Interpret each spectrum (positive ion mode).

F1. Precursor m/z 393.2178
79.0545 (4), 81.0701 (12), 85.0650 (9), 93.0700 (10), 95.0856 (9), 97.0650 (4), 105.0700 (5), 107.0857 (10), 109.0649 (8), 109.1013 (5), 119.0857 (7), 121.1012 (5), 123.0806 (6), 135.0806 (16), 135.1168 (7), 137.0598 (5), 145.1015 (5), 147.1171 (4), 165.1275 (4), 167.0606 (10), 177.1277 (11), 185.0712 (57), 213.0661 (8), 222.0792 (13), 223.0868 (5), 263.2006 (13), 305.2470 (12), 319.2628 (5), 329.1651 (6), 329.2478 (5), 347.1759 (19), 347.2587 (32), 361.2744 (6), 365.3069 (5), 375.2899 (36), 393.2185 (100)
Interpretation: Neutral losses: C2H6O to 347.1759. By mass alone: 165.1275 C11H17O+, 147.1171 C11H15+, 145.1015 C11H13+, 135.1168 C10H15+, 135.0806 C9H11O+, 123.0806 C8H11O+, 121.1012 C9H13+, 119.0857 C9H11+, 109.1013 C8H13+, 109.0649 C7H9O+, 107.0857 C8H11+, 105.0700 C8H9+, 97.0650 C6H9O+, 95.0856 C7H11+, 93.0700 C7H9+, 85.0650 C5H9O+, 81.0701 C6H9+, 79.0545 C6H7+. Retention time: 829 s.

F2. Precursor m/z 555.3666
79.0544 (1, C6H7+), 81.0701 (2, C6H9+), 91.0542 (1), 93.0701 (1, C7H9+), 95.0855 (1, C7H11+), 105.0311 (2, C5H6NaO+), 107.0857 (1, C8H11+), 110.0340 (2), 119.0857 (2, C9H11+), 121.1011 (1, C9H13+), 123.0418 (3, C5H8NaO2+), 123.1172 (1), 137.0209 (1, C5H6NaO3+), 137.0572 (3, C6H10NaO2+), 145.1016 (1), 147.1162 (1, C11H15+), 159.1175 (1, C12H15+), 165.0526 (3, C7H10NaO3+), 175.1102 (1, C10H16NaO+), 180.1127 (2), 193.1199 (1, C10H18NaO2+), 195.0995 (2, C9H16NaO3+), 208.1070 (1), 219.1362 (3, C12H20NaO2+), 233.1518 (1, C13H22NaO2+), 234.1231 (2), 234.1600 (1), 247.1308 (12, C13H20NaO3+), 262.1540 (11), 275.1618 (13, C15H24NaO3+), 315.1927 (1, C18H28NaO3+), 537.3542 (3, C32H50NaO5+), 555.3664 (100, C32H52NaO6+ (precursor))
Interpretation: Ion formula probably C32H52NaO6+. Estimated probability 0.59. Retention time: 830 s.

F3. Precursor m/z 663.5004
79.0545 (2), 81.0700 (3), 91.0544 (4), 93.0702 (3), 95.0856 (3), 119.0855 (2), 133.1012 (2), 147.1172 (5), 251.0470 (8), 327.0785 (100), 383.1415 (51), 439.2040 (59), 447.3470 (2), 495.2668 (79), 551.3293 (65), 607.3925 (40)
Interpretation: Ion formula probably C39H68NO7+. What was isolated is the M+1 isotope of that ion. Retention time: 875 s.

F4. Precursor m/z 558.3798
79.0545 (5, C6H7+), 81.0701 (8, C6H9+), 91.0542 (5, C7H7+), 93.0700 (6, C7H9+), 94.0653 (11, C6H8N+), 95.0857 (6, C7H11+), 105.0700 (5, C8H9+), 107.0857 (3, C8H11+), 108.0809 (4, C7H10N+), 117.0698 (3, C9H9+), 119.0856 (3, C9H11+), 120.0810 (5, C8H10N+), 131.0729 (2, C9H9N+•), 131.0854 (4, C10H11+), 132.0809 (13, C9H10N+), 134.0967 (3, C9H12N+), 143.0859 (3, C11H11+), 144.0810 (10, C10H10N+), 145.0886 (5, C10H11N+•), 145.1011 (3, C11H13+), 146.0966 (7, C10H12N+), 157.1013 (3, C12H13+), 158.0967 (8, C11H12N+), 160.1117 (2, C11H14N+), 170.0963 (3, C12H12N+), 172.1122 (5, C12H14N+), 184.1120 (4, C13H14N+), 290.2121 (3, C18H28NO2+), 302.2119 (3, C19H28NO2+), 316.2267 (3, C20H30NO2+), 330.2424 (4, C21H32NO2+), 468.3474 (3, C30H46NO3+), 484.3442 (5, C30H46NO4+), 512.3687 (4), 514.3900 (15, C32H52NO4+), 558.3771 (100, C33H52NO6+ (precursor))
Interpretation: Ion formula probably C33H52NO6+. Estimated probability 0.78. Retention time: 819 s.

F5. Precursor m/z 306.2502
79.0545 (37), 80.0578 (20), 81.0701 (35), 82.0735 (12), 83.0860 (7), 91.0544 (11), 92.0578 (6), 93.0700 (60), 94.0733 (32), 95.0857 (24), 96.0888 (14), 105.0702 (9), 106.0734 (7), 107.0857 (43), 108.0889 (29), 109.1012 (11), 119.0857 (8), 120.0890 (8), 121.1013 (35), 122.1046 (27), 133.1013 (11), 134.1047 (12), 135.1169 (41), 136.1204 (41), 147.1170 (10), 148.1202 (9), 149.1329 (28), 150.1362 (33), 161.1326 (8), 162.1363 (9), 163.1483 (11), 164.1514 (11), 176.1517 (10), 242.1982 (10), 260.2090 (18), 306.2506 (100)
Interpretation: Neutral losses: C2H6O to 260.2090. By mass alone: 109.1012 C8H13+, 105.0702 C8H9+, 95.0857 C7H11+, 93.0700 C7H9+, 91.0544 C7H7+, 83.0860 C6H11+, 81.0701 C6H9+, 79.0545 C6H7+. Possible markers: 91.0544 (benzyl or tropylium). Retention time: 792 s.

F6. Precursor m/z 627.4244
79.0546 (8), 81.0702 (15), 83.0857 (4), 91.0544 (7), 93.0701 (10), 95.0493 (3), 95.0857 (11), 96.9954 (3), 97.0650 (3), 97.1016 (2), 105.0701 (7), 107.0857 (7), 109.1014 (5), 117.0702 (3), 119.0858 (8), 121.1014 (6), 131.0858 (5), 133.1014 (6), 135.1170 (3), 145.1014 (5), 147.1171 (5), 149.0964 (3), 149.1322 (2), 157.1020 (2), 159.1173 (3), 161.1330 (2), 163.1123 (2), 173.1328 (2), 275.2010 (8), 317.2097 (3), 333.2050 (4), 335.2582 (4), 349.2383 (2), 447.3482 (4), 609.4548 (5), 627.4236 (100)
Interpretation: By mass alone: 173.1328 C13H17+, 163.1123 C11H15O+, 161.1330 C12H17+, 159.1173 C12H15+, 157.1020 C12H13+, 149.1322 C11H17+, 149.0964 C10H13O+, 147.1171 C11H15+, 145.1014 C11H13+, 135.1170 C10H15+, 133.1014 C10H13+, 131.0858 C10H11+, 121.1014 C9H13+, 119.0858 C9H11+, 117.0702 C9H9+, 109.1014 C8H13+, 107.0857 C8H11+, 105.0701 C8H9+, 97.1016 C7H13+, 97.0650 C6H9O+, 95.0857 C7H11+, 95.0493 C6H7O+, 93.0701 C7H9+, 91.0544 C7H7+, 83.0857 C6H11+, 81.0702 C6H9+, 79.0546 C6H7+. Possible markers: 91.0544 (benzyl or tropylium). Ranked ion formulas (unconfirmed): C38H59O7+ (score 0.28, explains 95%). Retention time: 837 s.

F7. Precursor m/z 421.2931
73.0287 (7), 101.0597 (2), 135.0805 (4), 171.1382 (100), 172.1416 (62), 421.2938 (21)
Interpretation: By mass alone: 171.1382 C10H19O2+, 73.0287 C3H5O2+. Retention time: 824 s.

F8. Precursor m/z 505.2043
71.0859 (6, C5H11+), 73.0287 (7, C3H5O2+), 73.0651 (3, C4H9O+), 79.0545 (2, C6H7+), 80.0548 (3), 81.0702 (4, C6H9+), 83.0857 (3, C6H11+), 85.1015 (5, C6H13+), 87.0443 (4, C4H7O2+), 89.0599 (37, C4H9O2+), 91.0544 (3, C7H7+), 93.0700 (3, C7H9+), 95.0856 (3, C7H11+), 97.1013 (3, C7H13+), 102.0675 (4), 105.0700 (4, C8H9+), 107.0856 (3, C8H11+), 109.1014 (6, C8H13+), 117.0909 (2, C6H13O2+), 119.0856 (4, C9H11+), 121.1012 (2, C9H13+), 133.0861 (19, C6H13O3+), 133.1008 (3, C10H13+), 135.1165 (2, C10H15+), 145.1016 (3, C11H13+), 147.1172 (2, C11H15+), 177.1124 (9, C8H17O4+), 199.1260 (2), 221.1379 (3, C10H21O5+), 229.1438 (3, C12H21O4+), 259.2064 (3, C18H27O+), 331.1881 (10, C18H28NaO4+), 379.2470 (2), 447.3476 (4), 461.2151 (17, C23H34NaO8+), 505.2050 (100, C24H34NaO10+ (precursor))
Interpretation: Likely formula C24H34O10 ([M+Na]+, ion C24H34NaO10+). Estimated probability 0.76. Retention time: 798 s.

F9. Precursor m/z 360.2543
79.0545 (12, C6H7+), 81.0702 (14, C6H9+), 83.0494 (25, C5H7O+), 91.0543 (4, C7H7+), 93.0700 (7, C7H9+), 95.0857 (4, C7H11+), 105.0700 (5, C8H9+), 106.0654 (2, C7H8N+), 107.0494 (2, C7H7O+), 107.0858 (5, C8H11+), 108.0810 (5, C7H10N+), 109.0650 (14, C7H9O+), 109.1018 (2, C8H13+), 110.0596 (2, C6H8NO+), 117.0698 (2, C9H9+), 119.0858 (2, C9H11+), 122.0964 (1, C8H12N+), 123.0808 (2, C8H11O+), 131.0859 (4, C10H11+), 133.1013 (2, C10H13+), 134.0966 (7, C9H12N+), 135.0804 (2, C9H11O+), 145.1016 (2, C11H13+), 146.0962 (1, C10H12N+), 148.0760 (2, C9H10NO+), 148.1123 (2, C10H14N+), 150.0912 (13, C9H12NO+), 157.1009 (2, C12H13+), 160.0756 (1, C10H10NO+), 176.1072 (19, C11H14NO+), 188.1075 (2, C12H14NO+), 232.1699 (6, C15H22NO+), 272.2008 (5, C18H26NO+), 314.2110 (26, C20H28NO2+), 318.2431 (11, C20H32NO2+), 360.2545 (100, C22H34NO3+ (precursor))
Interpretation: Ion formula probably C22H34NO3+. Estimated probability 0.63. Retention time: 851 s.

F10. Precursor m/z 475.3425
79.0545 (28, C6H7+), 81.0701 (40, C6H9+), 83.0857 (11, C6H11+), 91.0543 (36, C7H7+), 93.0701 (24, C7H9+), 95.0856 (25, C7H11+), 105.0701 (31, C8H9+), 107.0858 (21, C8H11+), 109.1013 (11, C8H13+), 117.0700 (33, C9H9+), 119.0856 (21, C9H11+), 121.1013 (11, C9H13+), 129.0699 (31, C10H9+), 131.0857 (57, C10H11+), 133.1015 (22, C10H13+), 141.0699 (11, C11H9+), 143.0857 (37, C11H11+), 145.1015 (33, C11H13+), 149.0965 (11, C10H13O+), 155.0858 (23, C12H11+), 157.1014 (26, C12H13+), 159.1169 (12, C12H15+), 169.1015 (22, C13H13+), 171.1169 (18, C13H15+), 181.1014 (13, C14H13+), 183.1171 (14, C14H15+), 185.1323 (11, C14H17+), 197.1328 (12, C15H17+), 209.1327 (11, C16H17+), 223.1488 (12, C17H19+), 347.2376 (23), 365.2482 (56), 383.2581 (76), 411.2918 (14, C27H39O3+), 429.3005 (100, C27H41O4+), 457.3333 (15, C29H45O4+)
Interpretation: Ion formula probably C29H47O5+. Estimated probability 0.78. Retention time: 859 s.

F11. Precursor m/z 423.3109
81.0703 (5, C6H9+), 83.0855 (5, C6H11+), 88.0074 (3), 93.0701 (5, C7H9+), 95.0856 (15, C7H11+), 109.0649 (6, C7H9O+), 119.0860 (5, C9H11+), 121.1015 (6, C9H13+), 123.0807 (43, C8H11O+), 135.0800 (6, C9H11O+), 179.1434 (54, C12H19O+), 192.1744 (4), 293.2103 (6, C18H29O3+), 331.2635 (49, C22H35O2+), 349.2740 (6, C22H37O3+), 352.3755 (4), 353.1076 (4), 356.8297 (5), 389.0844 (4), 412.7281 (4), 423.3116 (100, C25H43O5+ (precursor))
Interpretation: Likely formula C25H42O5 ([M+H]+, ion C25H43O5+). Estimated probability 0.80. Retention time: 927 s.
Ranked candidates for C25H42O5 [M+H]+: CCCCCc1oc(C=CCCCCCCCCC(=O)OCC(O)CO)c(C)c1C (in silico) (16%) | other (84%)

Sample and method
Source given for the study: Solanum lycopersicum
Acquired on: Q Exactive
This injection: method: Scherzo column, positive ESI, Q Exactive; extract: methanol-water (1:1); material: soil
Title: Tomato Endophyte Positive Mode
Keywords: Tomato, Endophyte
